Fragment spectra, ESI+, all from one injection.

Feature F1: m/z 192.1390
99.988:13 107.086:18[C8H11+] 119.048:30[C8H7O+] 180.043:15 192.140:100[C12H18NO+ (precursor)]
What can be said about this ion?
Best ion formula, uncertain: C12H18NO+. Retention 4.2 min.

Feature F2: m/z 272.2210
97.092:3 114.093:3 166.154:2 191.181:2 201.075:2 208.204:5[C14H26N+] 226.217:2 253.143:4 254.211:100[C15H28NO2+] 255.215:14 272.217:6
Identity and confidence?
Best ion formula, uncertain: C15H30NO3+. This scan alone may not settle the call. Retention 4.7 min.

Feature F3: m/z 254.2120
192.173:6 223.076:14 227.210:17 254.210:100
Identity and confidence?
Best ion formula, uncertain: C15H28NO2+. Another ion of the same compound would help confirm this. Retention 4.7 min.

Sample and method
Source: Staphylococcus aureus
Mass spectrometer: maXis
Preparation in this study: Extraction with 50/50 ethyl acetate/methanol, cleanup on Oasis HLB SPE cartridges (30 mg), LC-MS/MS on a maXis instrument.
Clinical group: atopic dermatitis
Extract: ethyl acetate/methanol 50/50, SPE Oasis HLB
Material: bacterial isolate extract
Project: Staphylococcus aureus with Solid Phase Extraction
